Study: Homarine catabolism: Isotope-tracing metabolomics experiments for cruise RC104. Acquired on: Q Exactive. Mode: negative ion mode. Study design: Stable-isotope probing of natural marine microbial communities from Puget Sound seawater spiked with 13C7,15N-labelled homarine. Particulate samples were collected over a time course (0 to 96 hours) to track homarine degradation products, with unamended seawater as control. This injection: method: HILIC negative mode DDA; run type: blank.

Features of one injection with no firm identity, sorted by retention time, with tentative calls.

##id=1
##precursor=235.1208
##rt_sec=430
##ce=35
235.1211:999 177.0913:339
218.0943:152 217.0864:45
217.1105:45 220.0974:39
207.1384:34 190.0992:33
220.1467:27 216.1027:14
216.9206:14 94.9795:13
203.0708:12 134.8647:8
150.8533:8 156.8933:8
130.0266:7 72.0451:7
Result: Precursor loses NH3 to 218.0943, H2O to 217.1105.

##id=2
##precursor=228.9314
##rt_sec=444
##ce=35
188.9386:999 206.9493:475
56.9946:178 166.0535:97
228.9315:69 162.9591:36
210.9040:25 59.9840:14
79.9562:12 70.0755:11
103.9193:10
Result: Likely inorganic or metal-containing ion. Confidence 0.80.

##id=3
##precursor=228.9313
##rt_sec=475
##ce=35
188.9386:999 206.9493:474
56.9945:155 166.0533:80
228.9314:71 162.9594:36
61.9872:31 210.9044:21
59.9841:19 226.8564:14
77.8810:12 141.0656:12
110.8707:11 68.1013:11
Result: Likely inorganic or metal-containing ion. Confidence 0.80.

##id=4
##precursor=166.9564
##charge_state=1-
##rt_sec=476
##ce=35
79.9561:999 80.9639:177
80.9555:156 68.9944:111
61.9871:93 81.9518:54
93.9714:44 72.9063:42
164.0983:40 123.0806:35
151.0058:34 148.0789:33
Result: Likely inorganic or metal-containing ion. Confidence 0.80.

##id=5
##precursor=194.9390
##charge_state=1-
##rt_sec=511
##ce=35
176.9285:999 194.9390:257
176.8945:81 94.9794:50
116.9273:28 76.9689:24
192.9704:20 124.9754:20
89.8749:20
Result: Likely inorganic or metal-containing ion. Confidence 0.80.

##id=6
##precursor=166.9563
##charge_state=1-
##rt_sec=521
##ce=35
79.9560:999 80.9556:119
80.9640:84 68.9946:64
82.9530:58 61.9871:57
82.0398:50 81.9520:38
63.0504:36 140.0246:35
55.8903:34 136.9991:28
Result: Likely inorganic or metal-containing ion. Confidence 0.80.

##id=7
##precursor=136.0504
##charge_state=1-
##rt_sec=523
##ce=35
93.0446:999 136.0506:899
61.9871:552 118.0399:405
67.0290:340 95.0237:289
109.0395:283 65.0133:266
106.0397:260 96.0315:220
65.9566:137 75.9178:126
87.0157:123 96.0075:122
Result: Precursor loses H2O to 118.0399, HCN to 109.0395, CH2O to 106.0397, HNCO to 93.0446.

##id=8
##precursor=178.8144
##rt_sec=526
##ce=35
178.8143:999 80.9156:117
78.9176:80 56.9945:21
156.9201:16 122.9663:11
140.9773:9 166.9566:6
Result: Likely inorganic or metal-containing ion. Confidence 0.65.

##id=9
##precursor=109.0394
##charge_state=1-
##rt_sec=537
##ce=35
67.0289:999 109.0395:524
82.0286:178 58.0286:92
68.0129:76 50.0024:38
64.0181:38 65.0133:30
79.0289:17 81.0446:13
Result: Precursor loses HCN to 82.0286, C2H2O to 67.0289.

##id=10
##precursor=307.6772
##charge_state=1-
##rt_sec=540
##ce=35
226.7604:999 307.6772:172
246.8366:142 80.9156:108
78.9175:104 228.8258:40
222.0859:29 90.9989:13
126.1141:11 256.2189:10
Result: Likely inorganic or metal-containing ion. Confidence 0.65.

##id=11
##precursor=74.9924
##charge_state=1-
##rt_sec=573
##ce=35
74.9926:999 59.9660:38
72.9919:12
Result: Likely inorganic or metal-containing ion. This scan alone may not settle the call. Confidence 0.78.

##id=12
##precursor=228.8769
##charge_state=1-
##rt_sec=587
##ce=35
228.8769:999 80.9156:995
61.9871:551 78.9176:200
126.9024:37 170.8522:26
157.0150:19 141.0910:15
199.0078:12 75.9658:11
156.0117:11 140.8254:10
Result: Likely inorganic or metal-containing ion. Confidence 0.80.

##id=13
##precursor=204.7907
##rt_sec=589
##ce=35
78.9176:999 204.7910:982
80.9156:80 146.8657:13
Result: Likely inorganic or metal-containing ion. Confidence 0.80.

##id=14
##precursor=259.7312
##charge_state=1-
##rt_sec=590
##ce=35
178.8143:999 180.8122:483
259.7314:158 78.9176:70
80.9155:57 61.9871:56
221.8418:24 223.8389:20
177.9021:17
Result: Likely inorganic or metal-containing ion. Confidence 0.80.

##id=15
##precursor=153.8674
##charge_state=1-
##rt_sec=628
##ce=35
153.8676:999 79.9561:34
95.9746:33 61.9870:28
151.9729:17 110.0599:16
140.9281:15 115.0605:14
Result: Likely inorganic or metal-containing ion. Confidence 0.65.

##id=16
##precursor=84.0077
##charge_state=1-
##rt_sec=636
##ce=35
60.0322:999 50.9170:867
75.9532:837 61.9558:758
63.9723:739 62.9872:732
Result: Likely inorganic or metal-containing ion. Confidence 0.65.

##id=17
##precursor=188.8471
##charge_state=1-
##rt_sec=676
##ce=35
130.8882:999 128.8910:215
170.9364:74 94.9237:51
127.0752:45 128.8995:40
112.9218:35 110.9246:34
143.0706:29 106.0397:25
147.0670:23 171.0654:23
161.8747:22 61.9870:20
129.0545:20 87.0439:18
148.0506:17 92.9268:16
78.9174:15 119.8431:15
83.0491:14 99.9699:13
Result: Likely inorganic or metal-containing ion. Confidence 0.65.

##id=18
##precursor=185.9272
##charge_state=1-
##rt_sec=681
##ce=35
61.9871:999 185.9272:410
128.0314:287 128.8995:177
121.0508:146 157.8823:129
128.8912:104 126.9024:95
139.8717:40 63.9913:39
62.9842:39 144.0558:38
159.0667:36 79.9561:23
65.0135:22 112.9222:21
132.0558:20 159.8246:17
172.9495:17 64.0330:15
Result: Likely inorganic or metal-containing ion. Confidence 0.80.

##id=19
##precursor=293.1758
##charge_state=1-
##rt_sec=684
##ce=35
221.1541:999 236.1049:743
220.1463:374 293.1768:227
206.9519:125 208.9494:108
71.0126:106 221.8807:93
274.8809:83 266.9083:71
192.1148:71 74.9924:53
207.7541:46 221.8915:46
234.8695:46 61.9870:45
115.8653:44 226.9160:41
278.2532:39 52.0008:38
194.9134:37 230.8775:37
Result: Tentative composition C17H25O4-. This spectrum alone may not be enough to confirm it.

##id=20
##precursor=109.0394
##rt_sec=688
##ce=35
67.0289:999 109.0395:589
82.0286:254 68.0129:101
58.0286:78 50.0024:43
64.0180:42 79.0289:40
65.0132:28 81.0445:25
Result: Precursor loses HCN to 82.0286, C2H2O to 67.0289.

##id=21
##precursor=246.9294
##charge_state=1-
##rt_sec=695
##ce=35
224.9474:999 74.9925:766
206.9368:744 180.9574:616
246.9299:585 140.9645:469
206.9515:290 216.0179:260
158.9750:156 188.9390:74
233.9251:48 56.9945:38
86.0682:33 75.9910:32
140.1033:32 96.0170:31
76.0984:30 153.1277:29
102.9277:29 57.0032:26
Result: Likely inorganic or metal-containing ion. Confidence 0.80.

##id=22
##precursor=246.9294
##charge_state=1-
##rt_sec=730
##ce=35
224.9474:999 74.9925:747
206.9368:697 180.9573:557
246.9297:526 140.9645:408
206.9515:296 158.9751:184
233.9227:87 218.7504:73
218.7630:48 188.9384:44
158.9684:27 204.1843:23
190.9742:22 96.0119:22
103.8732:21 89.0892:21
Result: Likely inorganic or metal-containing ion. Confidence 0.80.
